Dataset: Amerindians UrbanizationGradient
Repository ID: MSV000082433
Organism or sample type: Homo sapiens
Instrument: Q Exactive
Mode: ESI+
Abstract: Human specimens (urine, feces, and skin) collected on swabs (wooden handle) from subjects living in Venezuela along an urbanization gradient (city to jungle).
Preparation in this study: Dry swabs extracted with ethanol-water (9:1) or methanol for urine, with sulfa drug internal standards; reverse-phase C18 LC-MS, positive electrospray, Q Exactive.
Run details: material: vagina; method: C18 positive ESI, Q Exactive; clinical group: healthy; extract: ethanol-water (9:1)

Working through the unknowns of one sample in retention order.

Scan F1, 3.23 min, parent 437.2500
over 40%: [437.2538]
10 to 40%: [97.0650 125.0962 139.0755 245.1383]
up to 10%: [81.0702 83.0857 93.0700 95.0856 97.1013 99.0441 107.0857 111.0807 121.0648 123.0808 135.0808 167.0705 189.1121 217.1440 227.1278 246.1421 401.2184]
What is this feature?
Fragments with one fitting formula: 135.0808 C9H11O+, 121.0648 C8H9O+, 111.0807 C7H11O+, 107.0857 C8H11+, 99.0441 C5H7O2+, 97.1013 C7H13+, 97.0650 C6H9O+, 95.0856 C7H11+, 93.0700 C7H9+, 83.0857 C6H11+, 81.0702 C6H9+. Tentative formulas, best first: C19H37N2O9+ (91% of fragment height). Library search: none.

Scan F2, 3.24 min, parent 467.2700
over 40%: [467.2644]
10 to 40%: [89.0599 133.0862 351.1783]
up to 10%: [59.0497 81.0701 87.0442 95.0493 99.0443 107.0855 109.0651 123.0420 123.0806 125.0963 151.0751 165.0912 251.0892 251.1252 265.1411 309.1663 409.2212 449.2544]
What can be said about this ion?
Fragments with one fitting formula: 133.0862 C6H13O3+, 109.0651 C7H9O+, 107.0855 C8H11+, 99.0443 C5H7O2+, 95.0493 C6H7O+, 89.0599 C4H9O2+, 87.0442 C4H7O2+, 81.0701 C6H9+, 59.0497 C3H7O+. Commonly read as 133.0862 (polyethylene glycol unit), 89.0599 (polyethylene glycol unit), though other structures fit. Formula: undetermined. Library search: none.

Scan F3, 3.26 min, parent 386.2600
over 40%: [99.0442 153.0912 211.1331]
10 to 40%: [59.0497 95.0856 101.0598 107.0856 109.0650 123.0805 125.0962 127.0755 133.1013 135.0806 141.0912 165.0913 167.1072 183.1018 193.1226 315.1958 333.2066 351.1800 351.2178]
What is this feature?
Fragments with one fitting formula: 167.1072 C10H15O2+, 141.0912 C8H13O2+, 135.0806 C9H11O+, 133.1013 C10H13+, 127.0755 C7H11O2+, 109.0650 C7H9O+, 107.0856 C8H11+, 101.0598 C5H9O2+, 99.0442 C5H7O2+, 95.0856 C7H11+, 59.0497 C3H7O+. Formula: undetermined. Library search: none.

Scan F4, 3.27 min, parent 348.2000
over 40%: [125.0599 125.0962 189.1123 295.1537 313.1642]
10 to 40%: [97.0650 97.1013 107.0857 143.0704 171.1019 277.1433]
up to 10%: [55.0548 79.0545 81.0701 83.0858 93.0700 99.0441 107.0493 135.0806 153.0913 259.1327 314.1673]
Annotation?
Best ion formula, uncertain: C16H30NO7+.
Peaks: m/z 55.0548 C4H7+ | m/z 79.0545 C6H7+ | m/z 81.0701 C6H9+ | m/z 83.0858 C6H11+ | m/z 93.0700 C7H9+ | m/z 97.0650 C6H9O+ | m/z 97.1013 C7H13+ | m/z 99.0441 C5H7O2+ | m/z 107.0493 C7H7O+ | m/z 107.0857 C8H11+ | m/z 125.0599 C7H9O2+ | m/z 135.0806 C9H11O+ | m/z 143.0704 C7H11O3+ | m/z 153.0913 C9H13O2+ loss of C7H17NO5 | m/z 171.1019 C9H15O3+ loss of C7H15NO4 | m/z 189.1123 C9H17O4+ loss of C7H13NO3 | m/z 259.1327 C16H19O3+ loss of H11NO4 | m/z 277.1433 C16H21O4+ loss of H9NO3 | m/z 295.1537 C16H23O5+ loss of 2 H2O + NH3 | m/z 313.1642 C16H25O6+ loss of H2O + NH3

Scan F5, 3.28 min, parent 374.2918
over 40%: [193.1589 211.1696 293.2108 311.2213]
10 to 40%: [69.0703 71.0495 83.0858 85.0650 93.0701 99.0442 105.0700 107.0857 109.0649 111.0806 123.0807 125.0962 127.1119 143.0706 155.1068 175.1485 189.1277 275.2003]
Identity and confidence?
Fragments with one fitting formula: 155.1068 C9H15O2+, 143.0706 C7H11O3+, 127.1119 C8H15O+, 111.0806 C7H11O+, 109.0649 C7H9O+, 107.0857 C8H11+, 105.0700 C8H9+, 99.0442 C5H7O2+, 93.0701 C7H9+, 85.0650 C5H9O+, 83.0858 C6H11+, 71.0495 C4H7O+, 69.0703 C5H9+. Tentative formulas, best first: C20H40NO5+ (100% of fragment height). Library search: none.

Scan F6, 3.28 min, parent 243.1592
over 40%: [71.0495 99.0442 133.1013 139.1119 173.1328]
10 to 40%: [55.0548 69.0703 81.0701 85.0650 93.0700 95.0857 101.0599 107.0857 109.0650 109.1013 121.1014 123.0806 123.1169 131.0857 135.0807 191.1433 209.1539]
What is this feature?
C13H23O4+; most likely C13H22O4 as [M+H]+. No structure assigned.
Peaks: m/z 55.0548 C4H7+ loss of C9H16O4 | m/z 69.0703 C5H9+ loss of C8H14O4 | m/z 71.0495 C4H7O+ loss of C9H16O3 | m/z 81.0701 C6H9+ loss of C7H14O4 | m/z 85.0650 C5H9O+ loss of C8H14O3 | m/z 93.0700 C7H9+ loss of C6H14O4 | m/z 95.0857 C7H11+ loss of C6H12O4 | m/z 99.0442 C5H7O2+ loss of C8H16O2 | m/z 101.0599 C5H9O2+ loss of C8H14O2 | m/z 107.0857 C8H11+ loss of C5H12O4 | m/z 109.0650 C7H9O+ loss of C6H14O3 | m/z 109.1013 C8H13+ loss of C5H10O4 | m/z 123.1169 C9H15+ loss of C4H8O4 | m/z 131.0857 C10H11+ loss of C3H12O4 | m/z 133.1013 C10H13+ loss of C3H10O4 | m/z 139.1119 C9H15O+ loss of C4H8O3

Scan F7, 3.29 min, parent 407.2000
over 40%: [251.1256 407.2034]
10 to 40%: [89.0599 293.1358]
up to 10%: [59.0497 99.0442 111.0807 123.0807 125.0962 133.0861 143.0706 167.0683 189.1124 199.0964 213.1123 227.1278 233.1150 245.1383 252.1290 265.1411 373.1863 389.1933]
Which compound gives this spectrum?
Fragments with one fitting formula: 89.0599 C4H9O2+, 59.0497 C3H7O+. Formula: undetermined. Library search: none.

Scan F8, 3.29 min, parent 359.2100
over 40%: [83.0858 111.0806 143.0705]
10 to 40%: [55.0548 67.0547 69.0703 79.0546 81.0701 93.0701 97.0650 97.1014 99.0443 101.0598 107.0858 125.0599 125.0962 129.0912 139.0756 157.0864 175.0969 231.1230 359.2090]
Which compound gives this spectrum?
Fragments with one fitting formula: 157.0864 C8H13O3+, 143.0705 C7H11O3+, 129.0912 C7H13O2+, 125.0599 C7H9O2+, 111.0806 C7H11O+, 107.0858 C8H11+, 101.0598 C5H9O2+, 99.0443 C5H7O2+, 97.1014 C7H13+, 97.0650 C6H9O+, 93.0701 C7H9+, 83.0858 C6H11+, 81.0701 C6H9+, 79.0546 C6H7+, 69.0703 C5H9+, 67.0547 C5H7+, 55.0548 C4H7+. Formula: undetermined. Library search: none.

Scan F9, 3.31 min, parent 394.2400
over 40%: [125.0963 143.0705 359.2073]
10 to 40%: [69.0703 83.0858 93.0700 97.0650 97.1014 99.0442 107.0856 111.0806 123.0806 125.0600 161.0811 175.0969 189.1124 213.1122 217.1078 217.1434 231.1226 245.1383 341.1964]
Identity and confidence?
Fragments with one fitting formula: 161.0811 C7H13O4+, 143.0705 C7H11O3+, 125.0600 C7H9O2+, 111.0806 C7H11O+, 107.0856 C8H11+, 99.0442 C5H7O2+, 97.1014 C7H13+, 97.0650 C6H9O+, 93.0700 C7H9+, 83.0858 C6H11+, 69.0703 C5H9+. Formula: undetermined. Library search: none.

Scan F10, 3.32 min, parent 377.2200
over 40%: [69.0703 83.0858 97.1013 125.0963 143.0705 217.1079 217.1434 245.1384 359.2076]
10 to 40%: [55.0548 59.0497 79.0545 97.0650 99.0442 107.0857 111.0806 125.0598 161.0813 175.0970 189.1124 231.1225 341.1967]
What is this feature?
Fragments with one fitting formula: 143.0705 C7H11O3+, 125.0598 C7H9O2+, 111.0806 C7H11O+, 107.0857 C8H11+, 99.0442 C5H7O2+, 97.1013 C7H13+, 97.0650 C6H9O+, 83.0858 C6H11+, 79.0545 C6H7+, 69.0703 C5H9+, 59.0497 C3H7O+, 55.0548 C4H7+. Tentative formulas, best first: C19H29N4O4+ (100% of fragment height). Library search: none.

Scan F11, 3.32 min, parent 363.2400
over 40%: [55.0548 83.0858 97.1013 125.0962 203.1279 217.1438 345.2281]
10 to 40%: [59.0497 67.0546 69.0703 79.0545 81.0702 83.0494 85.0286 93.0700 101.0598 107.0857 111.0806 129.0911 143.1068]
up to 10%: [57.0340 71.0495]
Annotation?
Best ion formula, uncertain: C18H35O7+.
Peaks: m/z 55.0548 C4H7+ | m/z 57.0340 C3H5O+ | m/z 59.0497 C3H7O+ | m/z 67.0546 C5H7+ | m/z 69.0703 C5H9+ | m/z 71.0495 C4H7O+ | m/z 79.0545 C6H7+ | m/z 81.0702 C6H9+ | m/z 83.0494 C5H7O+ | m/z 83.0858 C6H11+ | m/z 85.0286 C4H5O2+ | m/z 93.0700 C7H9+ | m/z 97.1013 C7H13+ | m/z 101.0598 C5H9O2+ | m/z 107.0857 C8H11+ | m/z 111.0806 C7H11O+ | m/z 129.0911 C7H13O2+ | m/z 143.1068 C8H15O2+ | m/z 203.1279 C10H19O4+ loss of C8H16O3 | m/z 217.1438 C11H21O4+ loss of C7H14O3 | m/z 345.2281 C18H33O6+ loss of H2O

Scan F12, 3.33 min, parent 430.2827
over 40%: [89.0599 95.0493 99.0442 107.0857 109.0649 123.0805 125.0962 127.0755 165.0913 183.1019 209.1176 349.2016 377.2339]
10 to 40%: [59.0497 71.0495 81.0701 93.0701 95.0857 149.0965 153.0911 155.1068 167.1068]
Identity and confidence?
Fragments with one fitting formula: 155.1068 C9H15O2+, 149.0965 C10H13O+, 127.0755 C7H11O2+, 109.0649 C7H9O+, 107.0857 C8H11+, 99.0442 C5H7O2+, 95.0857 C7H11+, 95.0493 C6H7O+, 93.0701 C7H9+, 89.0599 C4H9O2+, 81.0701 C6H9+, 71.0495 C4H7O+, 59.0497 C3H7O+. Commonly read as 89.0599 (polyethylene glycol unit), though other structures fit. Formula: undetermined. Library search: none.

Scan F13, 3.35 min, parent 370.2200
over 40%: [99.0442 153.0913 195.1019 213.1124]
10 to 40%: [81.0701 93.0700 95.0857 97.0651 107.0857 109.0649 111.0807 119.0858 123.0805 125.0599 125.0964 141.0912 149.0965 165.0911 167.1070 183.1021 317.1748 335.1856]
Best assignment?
Fragments with one fitting formula: 149.0965 C10H13O+, 141.0912 C8H13O2+, 125.0599 C7H9O2+, 119.0858 C9H11+, 111.0807 C7H11O+, 109.0649 C7H9O+, 107.0857 C8H11+, 99.0442 C5H7O2+, 97.0651 C6H9O+, 95.0857 C7H11+, 93.0700 C7H9+, 81.0701 C6H9+. Tentative formulas, best first: C17H33NNaO6+ (91% of fragment height). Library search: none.

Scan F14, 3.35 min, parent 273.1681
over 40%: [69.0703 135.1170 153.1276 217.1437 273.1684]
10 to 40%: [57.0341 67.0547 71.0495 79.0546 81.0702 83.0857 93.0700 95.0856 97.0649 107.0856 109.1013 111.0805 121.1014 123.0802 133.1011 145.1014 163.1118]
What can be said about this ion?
Fragments with one fitting formula: 153.1276 C10H17O+, 145.1014 C11H13+, 135.1170 C10H15+, 133.1011 C10H13+, 111.0805 C7H11O+, 109.1013 C8H13+, 107.0856 C8H11+, 97.0649 C6H9O+, 95.0856 C7H11+, 93.0700 C7H9+, 83.0857 C6H11+, 81.0702 C6H9+, 79.0546 C6H7+, 71.0495 C4H7O+, 69.0703 C5H9+, 67.0547 C5H7+, 57.0341 C3H5O+. Tentative formulas, best first: C12H26NaO5+ (100% of fragment height). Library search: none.

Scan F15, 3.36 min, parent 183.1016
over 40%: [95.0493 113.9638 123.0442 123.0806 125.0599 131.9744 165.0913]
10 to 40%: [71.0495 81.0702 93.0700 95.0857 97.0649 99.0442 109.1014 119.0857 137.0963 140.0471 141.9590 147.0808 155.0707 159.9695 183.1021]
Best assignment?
C10H15O3+; most likely C10H14O3 as [M+H]+. No structure assigned.
Peaks: m/z 71.0495 C4H7O+ loss of C6H8O2 | m/z 81.0702 C6H9+ loss of C4H6O3 | m/z 93.0700 C7H9+ loss of C3H6O3 | m/z 95.0493 C6H7O+ loss of C4H8O2 | m/z 95.0857 C7H11+ loss of C3H4O3 | m/z 97.0649 C6H9O+ loss of C4H6O2 | m/z 99.0442 C5H7O2+ loss of C5H8O | m/z 109.1014 C8H13+ loss of C2H2O3 | m/z 119.0857 C9H11+ loss of CH2O2 + H2O | m/z 123.0442 C7H7O2+ loss of C3H8O | m/z 125.0599 C7H9O2+ loss of C3H6O | m/z 137.0963 C9H13O+ loss of CH2O2 | m/z 140.0471 C7H8O3+• | m/z 147.0808 C10H11O+ loss of 2 H2O | m/z 155.0707 C8H11O3+ loss of C2H4 | m/z 165.0913 C10H13O2+ loss of H2O | m/z 183.1021 precursor

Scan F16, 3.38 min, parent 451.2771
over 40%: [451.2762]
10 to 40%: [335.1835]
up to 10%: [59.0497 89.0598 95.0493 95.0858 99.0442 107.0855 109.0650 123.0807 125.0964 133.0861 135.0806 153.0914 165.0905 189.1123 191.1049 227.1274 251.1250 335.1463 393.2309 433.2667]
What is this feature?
Neutral losses: H2O to 433.2667. Fragments with one fitting formula: 135.0806 C9H11O+, 133.0861 C6H13O3+, 109.0650 C7H9O+, 107.0855 C8H11+, 99.0442 C5H7O2+, 95.0858 C7H11+, 95.0493 C6H7O+, 89.0598 C4H9O2+, 59.0497 C3H7O+. Commonly read as 133.0861 (polyethylene glycol unit), 89.0598 (polyethylene glycol unit), though other structures fit. Tentative formulas, best first: C19H39N4O8+ (95% of fragment height). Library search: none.

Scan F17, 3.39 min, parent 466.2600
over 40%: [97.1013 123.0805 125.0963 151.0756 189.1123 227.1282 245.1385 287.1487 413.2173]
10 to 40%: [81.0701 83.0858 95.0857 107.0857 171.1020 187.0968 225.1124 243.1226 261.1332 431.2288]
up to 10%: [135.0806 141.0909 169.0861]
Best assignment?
Fragments with one fitting formula: 171.1020 C9H15O3+, 141.0909 C8H13O2+, 135.0806 C9H11O+, 107.0857 C8H11+, 97.1013 C7H13+, 95.0857 C7H11+, 83.0858 C6H11+, 81.0701 C6H9+. Formula: undetermined. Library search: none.

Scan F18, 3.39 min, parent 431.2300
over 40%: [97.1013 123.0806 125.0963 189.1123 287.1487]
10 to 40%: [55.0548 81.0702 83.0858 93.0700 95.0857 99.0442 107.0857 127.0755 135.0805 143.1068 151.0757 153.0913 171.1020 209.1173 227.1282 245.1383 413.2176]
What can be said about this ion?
Best ion formula, uncertain: C21H35O9+.
Peaks: m/z 55.0548 C4H7+ | m/z 81.0702 C6H9+ | m/z 83.0858 C6H11+ | m/z 93.0700 C7H9+ | m/z 95.0857 C7H11+ | m/z 97.1013 C7H13+ | m/z 99.0442 C5H7O2+ | m/z 107.0857 C8H11+ | m/z 127.0755 C7H11O2+ | m/z 135.0805 C9H11O+ | m/z 143.1068 C8H15O2+ | m/z 151.0757 C9H11O2+ | m/z 153.0913 C9H13O2+ | m/z 171.1020 C9H15O3+ | m/z 189.1123 C9H17O4+ | m/z 209.1173 C12H17O3+ | m/z 227.1282 C12H19O4+ | m/z 245.1383 C12H21O5+ loss of C9H14O4 | m/z 287.1487 C14H23O6+ loss of C7H12O3 | m/z 413.2176 C21H33O8+ loss of H2O

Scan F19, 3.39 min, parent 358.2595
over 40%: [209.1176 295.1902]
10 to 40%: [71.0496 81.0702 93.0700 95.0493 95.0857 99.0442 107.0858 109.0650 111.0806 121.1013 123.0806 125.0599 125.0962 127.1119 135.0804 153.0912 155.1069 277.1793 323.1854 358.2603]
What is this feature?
C19H36NO5+; most likely C19H32O5 as [M+NH4]+. No structure assigned. A better scan would help confirm this.
Peaks: m/z 71.0496 C4H7O+ | m/z 81.0702 C6H9+ | m/z 93.0700 C7H9+ | m/z 95.0493 C6H7O+ | m/z 95.0857 C7H11+ | m/z 99.0442 C5H7O2+ | m/z 107.0858 C8H11+ | m/z 109.0650 C7H9O+ | m/z 111.0806 C7H11O+ | m/z 125.0599 C7H9O2+ | m/z 127.1119 C8H15O+ | m/z 135.0804 C9H11O+ | m/z 153.0912 C9H13O2+ | m/z 155.1069 C9H15O2+ | m/z 277.1793 C17H25O3+ loss of C2H11NO2 | m/z 295.1902 C17H27O4+ loss of C2H9NO | m/z 358.2603 precursor

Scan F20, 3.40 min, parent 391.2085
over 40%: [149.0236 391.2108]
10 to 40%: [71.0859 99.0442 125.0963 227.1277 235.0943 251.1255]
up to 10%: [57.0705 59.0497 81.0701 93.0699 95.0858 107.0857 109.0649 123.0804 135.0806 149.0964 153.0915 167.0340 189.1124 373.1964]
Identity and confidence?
C20H32NaO6+; most likely C20H32O6 as [M+Na]+. No structure assigned.
Peaks: m/z 57.0705 C4H9+ | m/z 59.0497 C3H7O+ | m/z 71.0859 C5H11+ | m/z 81.0701 C6H9+ | m/z 93.0699 C7H9+ | m/z 95.0858 C7H11+ | m/z 99.0442 C5H7O2+ | m/z 107.0857 C8H11+ | m/z 109.0649 C7H9O+ | m/z 135.0806 C9H11O+ | m/z 149.0236 C8H5O3+ | m/z 149.0964 C10H13O+ | m/z 153.0915 C9H13O2+ | m/z 167.0340 C8H7O4+ | m/z 189.1124 C9H17O4+ | m/z 227.1277 C12H19O4+ loss of C8H13NaO2 | m/z 235.0943 C11H16NaO4+ loss of C9H16O2 | m/z 251.1255 C12H20NaO4+ loss of C8H12O2 | m/z 391.2108 precursor

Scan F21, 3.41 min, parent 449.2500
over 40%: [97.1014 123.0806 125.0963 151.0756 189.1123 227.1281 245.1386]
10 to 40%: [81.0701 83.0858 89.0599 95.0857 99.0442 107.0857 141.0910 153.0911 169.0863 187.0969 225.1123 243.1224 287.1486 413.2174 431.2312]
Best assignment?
Fragments with one fitting formula: 141.0910 C8H13O2+, 107.0857 C8H11+, 99.0442 C5H7O2+, 97.1014 C7H13+, 95.0857 C7H11+, 89.0599 C4H9O2+, 83.0858 C6H11+, 81.0701 C6H9+. Commonly read as 89.0599 (polyethylene glycol unit), though other structures fit. Tentative formulas, best first: C20H37N2O9+ (91% of fragment height). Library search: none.

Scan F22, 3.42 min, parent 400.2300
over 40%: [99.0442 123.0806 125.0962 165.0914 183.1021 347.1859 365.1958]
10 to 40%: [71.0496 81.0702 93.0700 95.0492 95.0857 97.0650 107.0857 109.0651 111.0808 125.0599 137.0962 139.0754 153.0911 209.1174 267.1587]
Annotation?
Fragments with one fitting formula: 137.0962 C9H13O+, 125.0599 C7H9O2+, 111.0808 C7H11O+, 109.0651 C7H9O+, 107.0857 C8H11+, 99.0442 C5H7O2+, 97.0650 C6H9O+, 95.0857 C7H11+, 95.0492 C6H7O+, 93.0700 C7H9+, 81.0702 C6H9+, 71.0496 C4H7O+. Formula: undetermined. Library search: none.
